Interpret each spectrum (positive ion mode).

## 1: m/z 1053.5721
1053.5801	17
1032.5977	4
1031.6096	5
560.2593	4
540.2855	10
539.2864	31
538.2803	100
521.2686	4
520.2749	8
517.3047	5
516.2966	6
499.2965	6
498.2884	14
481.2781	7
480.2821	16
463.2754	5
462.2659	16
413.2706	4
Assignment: Composition C52H90N2NaO14S2+; not identified further. Much of the strong signal is not assigned to this ion. Eluted at 261 s.

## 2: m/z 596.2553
480.2755	7
464.2665	8
463.2689	33
462.2653	100
355.2634	6
338.2536	14
337.2501	64	C24H33O+
320.2423	6
319.2405	24	C24H31+
241.1950	11	C18H25+
229.1556	6
227.1787	13	C17H23+
227.1412	19	C16H19O+
213.1630	14	C16H21+
209.1315	11	C16H17+
208.0627	29	C7H14NO4S+
199.1467	12	C15H19+
126.0204	29	C2H8NO3S+
Assignment: [M+H]+ of C26H45NO10S2; a weak lead is 3-Sulfocholyltaurine, CC(CCC(=O)NCCS(=O)(=O)O)C1CCC2C3C(O)CC4CC(OS(=O)(=O)O)CCC4(C)C3CC(O)C12C or something close to it. Class: Steroids and steroid derivatives. Eluted at 210 s.
Candidates for C26H45NO10S2 [M+H]+, with the chance of each: 40% 3-Sulfocholyltaurine, CC(CCC(=O)NCCS(=O)(=O)O)C1CCC2C3C(O)CC4CC(OS(=O)(=O)O)CCC4(C)C3CC(O)C12C; 13% CC(CCC(=O)NCCS(=O)(=O)O)C1CCC2C3C(OS(=O)(=O)O)CC4CC(O)CCC4(C)C3CC(O)C12C; 6% CC(CCC(=O)NCCS(=O)(=O)O)C1CCC2C3C(OS(=O)(=O)O)C(O)C4CC(O)CCC4(C)C3CCC12C; 41% something else

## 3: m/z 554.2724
536.2479	5
518.2518	15
501.2526	6	C25H41O8S+ loss of CH4NNa
500.2442	24
483.2358	5
482.2315	24
429.2576	6	C24H38NaO5+ loss of C2H7NO3S
427.2495	6
411.2465	5
409.2332	6
393.2372	8
391.2169	7
376.2302	7
375.2246	16
335.2404	11
244.0591	5
228.0231	5
148.0026	100
Assignment: C26H45NNaO8S+; most likely C26H45NO8S as [M+Na]+. No structure assigned. Eluted at 180 s.

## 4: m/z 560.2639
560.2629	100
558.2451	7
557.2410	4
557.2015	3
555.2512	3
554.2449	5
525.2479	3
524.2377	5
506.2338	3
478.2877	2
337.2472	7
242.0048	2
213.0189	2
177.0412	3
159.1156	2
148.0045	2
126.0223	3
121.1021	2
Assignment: Losses from the precursor: 3 H2O to 506.2338. Small ions: 121.1021 C9H13+. Formula: undetermined. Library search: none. Eluted at 263 s.

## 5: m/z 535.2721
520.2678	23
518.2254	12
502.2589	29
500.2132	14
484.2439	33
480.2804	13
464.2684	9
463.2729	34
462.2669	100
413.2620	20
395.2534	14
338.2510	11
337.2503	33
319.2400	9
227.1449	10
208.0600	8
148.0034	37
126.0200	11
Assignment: Tentative composition C27H44NaO7S+. This ion alone may not settle the call. Eluted at 246 s.

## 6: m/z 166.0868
131.0445	4
121.0815	10
120.0801	100	C8H10N+ loss of CH2O2
107.0492	6	C7H7O+ loss of C2H5NO
104.0575	7
103.0520	67
103.0273	8
102.0432	4
95.0532	3
Assignment: C9H12NO2+; most likely C9H11NO2 as [M+H]+. No structure assigned. This scan alone may not settle the call. Eluted at 30 s.

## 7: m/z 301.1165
283.1093	11
257.0988	14
256.0934	60
255.1140	28	C15H15N2O2+ loss of CH2O2
242.0987	27
241.0948	100	C14H13N2O2+ loss of C2H4O2
240.0865	30
229.0944	19	C13H13N2O2+ loss of C3H4O2
228.0997	18	C14H14NO2+ loss of C2H3NO2
227.1183	17	C14H15N2O+ loss of C2H2O3
226.0739	49
225.0699	16
213.1018	44	C13H13N2O+ loss of C3H4O3
213.0731	12
212.0955	18
200.1046	20	C13H14NO+ loss of C3H3NO3
170.0848	11
162.0547	10	C9H8NO2+ loss of C7H9NO2
Assignment: C16H17N2O4+; most likely C16H16N2O4 as [M+H]+. No structure assigned. Eluted at 200 s.

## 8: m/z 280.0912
280.0944	5
223.0238	3
222.0179	8
221.0169	100	C5H11NaO6P+ loss of C3H9N
214.0054	3
176.9864	3
176.0381	2
170.0573	2
169.9893	2
166.0837	30
154.0644	3
153.0854	2
146.9707	4
124.0903	2
104.1063	21	C5H14NO+ choline
Assignment: Likely Glycero-3-phosphocholine, C[N+](C)(C)CCOP(=O)([O-])OCC(O)CO (C8H20NO6P, [M+Na]+). Class: Glycerophospholipids. Eluted at 16 s.
Candidates for C8H20NO6P [M+Na]+, with the chance of each: 84% Glycero-3-phosphocholine, C[N+](C)(C)CCOP(=O)([O-])OCC(O)CO; 7% beta-glycerylphosphocholine, C[N+](C)(C)CCOP(=O)([O-])OC(CO)CO; 9% something else

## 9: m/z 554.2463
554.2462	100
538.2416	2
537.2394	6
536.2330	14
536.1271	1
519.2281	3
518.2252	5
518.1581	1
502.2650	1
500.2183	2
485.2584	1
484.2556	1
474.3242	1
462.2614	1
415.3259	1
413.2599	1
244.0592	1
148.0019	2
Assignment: Losses from the precursor: H2O to 536.2330, 2 H2O to 518.2252. Formula: undetermined. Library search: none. Eluted at 261 s.

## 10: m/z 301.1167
283.1104	16
256.1147	24
255.1132	100	C15H15N2O2+ loss of CH2O2
242.0990	20
241.0949	93	C14H13N2O2+ loss of C2H4O2
240.0894	39
228.1111	18
227.1126	73
227.0766	35
226.0730	67
213.1001	51	C13H13N2O+ loss of C3H4O3
212.0973	38
210.0902	33	C14H12NO+ loss of C2H5NO3
199.1244	26
199.0887	14
198.0800	32
197.0804	14	C10H13O4+ loss of C6H4N2
182.0927	17
Assignment: C16H17N2O4+; most likely C16H16N2O4 as [M+H]+. No structure assigned. Eluted at 250 s.

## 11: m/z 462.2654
462.2653	64	C26H40NO4S+ precursor
338.2588	26
337.2475	85
319.2409	46	C24H31+ loss of C2H9NO4S
227.1780	34	C17H23+
227.1429	65	C16H19O+
225.1658	27	C14H25S+
213.1609	46
211.1459	26	C16H19+
209.1316	62	C16H17+
208.0636	54	C7H14NO4S+
199.1463	62	C15H19+
185.1322	35	C14H17+
183.1147	22	C14H15+
171.1178	21
159.1159	40	C12H15+
157.0986	21
126.0206	100	C2H8NO3S+
Assignment: Tentative composition C26H40NO4S+. Eluted at 230 s.

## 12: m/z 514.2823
478.2567	36	C26H40NO5S+ loss of 2 H2O
461.2536	18
460.2510	68	C26H38NO4S+ loss of 3 H2O
353.2446	54	C24H33O2+ loss of C2H11NO5S
336.2397	30	C16H34NO6+ loss of C10H10OS
335.2325	93
325.2505	24	C23H33O+ loss of C3H11NO6S
317.2234	19	C24H29+ loss of C2H15NO7S
307.2417	20
253.1563	17	C18H21O+
227.1421	30	C16H19O+
213.1621	20	C16H21+
211.1489	20
209.1295	25
208.0634	100	C7H14NO4S+
199.1467	21	C15H19+
197.1316	27	C15H17+
126.0204	87	C2H8NO3S+
Assignment: [M+H]+ of C26H43NO7S; best candidate, uncertain: 7-oxo-taurodeoxycholate, CC(CCC(=O)NCCS(=O)(=O)O)C1CCC2C3C(=O)CC4CC(O)CCC4(C)C3CC(O)C12C. Class: Steroids and steroid derivatives. Eluted at 215 s.
Candidates for C26H43NO7S [M+H]+, with the chance of each: 51% 7-oxo-taurodeoxycholate, CC(CCC(=O)NCCS(=O)(=O)O)C1CCC2C3C(=O)CC4CC(O)CCC4(C)C3CC(O)C12C; 49% something else

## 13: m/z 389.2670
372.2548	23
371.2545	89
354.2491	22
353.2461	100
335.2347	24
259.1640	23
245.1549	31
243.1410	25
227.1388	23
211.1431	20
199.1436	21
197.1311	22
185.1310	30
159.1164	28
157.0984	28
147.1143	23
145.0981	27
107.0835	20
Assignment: Composition C24H37O4+; not identified further. This scan alone may not settle the call. Eluted at 270 s.

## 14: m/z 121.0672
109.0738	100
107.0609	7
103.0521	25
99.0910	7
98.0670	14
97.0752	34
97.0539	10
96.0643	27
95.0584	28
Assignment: Tentative composition C5H13OS+. This scan alone may not settle the call. Much of the strong signal is not assigned to this ion. Eluted at 29 s.

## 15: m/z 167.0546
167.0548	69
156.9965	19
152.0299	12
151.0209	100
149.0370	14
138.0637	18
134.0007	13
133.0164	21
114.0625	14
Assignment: Tentative composition C5H11O6+. This scan alone may not settle the call. Much of the strong signal is not assigned to this ion. Eluted at 188 s.

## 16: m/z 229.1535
229.1532	100	C11H21N2O3+ precursor
170.0746	2
156.0775	3
143.0894	7
142.0849	77	C7H12NO2+ loss of C4H9NO
124.0719	5
116.0682	2
114.0909	4	C6H12NO+ loss of C5H9NO2
114.0551	8	C5H8NO2+ loss of C6H13NO
111.0675	2
110.0710	7
98.0595	2
96.0773	3
Assignment: [M]+ of C11H21N2O3; best candidate, uncertain: Tmap, CC(C(=O)N1CCCC1C(=O)[O-])[N+](C)(C)C. Eluted at 22 s.
Candidates, with the chance of each: 68% Tmap, CC(C(=O)N1CCCC1C(=O)[O-])[N+](C)(C)C as [M]+; 3% C[N+](C)(C)CCC(=O)N1CCCC1C(=O)O as [M]+ (in silico); 29% something else

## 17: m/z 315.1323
287.1405	11
270.1192	7
269.1259	18	C16H17N2O2+ loss of CH2O2
259.1494	7
256.1071	11
255.1113	62	C15H15N2O2+ loss of C2H4O2
254.1856	16
254.1092	6
241.1320	9	C15H17N2O+ loss of C2H2O3
228.1191	10
227.1178	100	C14H15N2O+ loss of C3H4O3
212.0883	9
211.0866	8	C13H11N2O+ loss of C4H8O3
210.0919	8	C14H12NO+ loss of C3H7NO3
199.1147	13
184.1002	11
152.0712	7	C8H10NO2+ loss of C9H9NO2
141.0683	9	C11H9+ loss of C6H10N2O4
Assignment: C17H19N2O4+; most likely C17H18N2O4 as [M+H]+. No structure assigned. Eluted at 261 s.

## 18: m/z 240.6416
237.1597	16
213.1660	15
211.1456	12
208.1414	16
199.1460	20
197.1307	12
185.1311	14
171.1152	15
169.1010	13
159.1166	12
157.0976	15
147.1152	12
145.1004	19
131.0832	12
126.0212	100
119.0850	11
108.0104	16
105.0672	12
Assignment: Formula: undetermined. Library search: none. Eluted at 234 s.

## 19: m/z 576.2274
461.2392	34	C23H41O5S2+ loss of C3HNO4
460.2453	100
336.2404	25
335.2344	66	C24H31O+
317.2255	36	C24H29+
253.1625	20
235.1549	22
227.1449	19	C13H23OS+
211.1487	34	C16H19+
208.0630	77	C7H14NO4S+
197.1302	54	C15H17+
183.1148	37	C14H15+
173.1342	20	C10H21S+
159.1161	51	C12H15+
158.1035	23
157.1004	57	C12H13+
131.0862	22	C10H11+
126.0193	53	C5H4NO3+
Assignment: Tentative composition C26H42NO9S2+. Eluted at 190 s.
Candidates for C26H43NO10S2 [M+H-H2O]+, with the chance of each: 17% CC(CCC(=O)NCCS(=O)(=O)O)C1C=CC2C3C(O)CC4CC(OS(=O)(=O)O)CCC4(C)C3CC(O)C12C (in silico); 83% something else

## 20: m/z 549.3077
433.3281	13
417.3251	6
416.3235	31
415.3221	100	C24H47O3S+ loss of C3H2O6
398.3123	10
397.3086	39
379.2934	10
281.2245	8	C21H29+
271.2102	11	C16H31OS+
253.1933	20	C19H25+
251.1763	6	C19H23+
227.1787	9	C17H23+
225.1641	5	C17H21+
213.1612	10	C16H21+
199.1517	5	C12H23S+
159.1085	5
148.0036	8
145.0613	5
Assignment: Tentative composition C27H49O9S+. This scan alone may not settle the call. Eluted at 266 s.

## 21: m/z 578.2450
523.2326	23
522.2233	53
504.2149	27
463.2718	31
462.2660	75
338.2555	28
337.2495	100	C24H33O+
335.2313	40
319.2408	38	C24H31+
229.1561	17	C16H21O+
227.1811	22	C14H27S+
227.1440	40
213.1625	19	C16H21+
209.1308	26	C16H17+
208.0644	39	C7H14NO4S+
199.1459	29	C15H19+
185.1296	16
126.0209	45	C2H8NO3S+
Assignment: [M+H-H2O]+ of C26H45NO10S2; a weak lead is 3-Sulfocholyltaurine, CC(CCC(=O)NCCS(=O)(=O)O)C1CCC2C3C(O)CC4CC(OS(=O)(=O)O)CCC4(C)C3CC(O)C12C or something close to it. Eluted at 211 s.
Candidates, with the chance of each: 37% 3-Sulfocholyltaurine, CC(CCC(=O)NCCS(=O)(=O)O)C1CCC2C3C(O)CC4CC(OS(=O)(=O)O)CCC4(C)C3CC(O)C12C as [M+H-H2O]+; 6% CC(CCC(=O)NCCS(=O)(=O)O)C1CCC2C3C(O)C=C4CC(OS(=O)(=O)O)CCC4(C)C3CCC12C as [M+H]+; 5% CC(CCC(=O)NCCS(=O)(=O)O)C1CCC2C3C(OS(=O)(=O)O)CC4CC(O)CCC4(C)C3CC(O)C12C as [M+H-H2O]+; 52% something else

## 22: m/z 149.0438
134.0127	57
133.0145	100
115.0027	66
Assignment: Tentative composition C5H9O5+. This ion alone may not settle the call. Eluted at 188 s.

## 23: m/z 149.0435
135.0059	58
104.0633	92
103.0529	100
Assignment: Tentative composition C5H9O5+. This scan alone may not settle the call. Much of the strong signal is not assigned to this ion. Eluted at 190 s.

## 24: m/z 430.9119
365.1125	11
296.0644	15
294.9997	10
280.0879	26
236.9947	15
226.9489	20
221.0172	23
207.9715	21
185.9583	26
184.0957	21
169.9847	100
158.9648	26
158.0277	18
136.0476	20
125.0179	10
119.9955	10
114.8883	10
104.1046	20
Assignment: Reads as salt cluster ion (C6O6F9Na4+). This scan alone may not settle the call. Eluted at 15 s.

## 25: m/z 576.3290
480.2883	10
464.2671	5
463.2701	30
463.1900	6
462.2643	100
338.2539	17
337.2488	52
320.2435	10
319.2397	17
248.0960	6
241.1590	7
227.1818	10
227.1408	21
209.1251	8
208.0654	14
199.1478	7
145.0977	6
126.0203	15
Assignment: Candidate ion formulas, none certain: C26H52NNaO9P+ (96% of fragment height). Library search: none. Eluted at 248 s.

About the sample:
Source given for the study: animalia
Mass spectrometer: maXis
Preparation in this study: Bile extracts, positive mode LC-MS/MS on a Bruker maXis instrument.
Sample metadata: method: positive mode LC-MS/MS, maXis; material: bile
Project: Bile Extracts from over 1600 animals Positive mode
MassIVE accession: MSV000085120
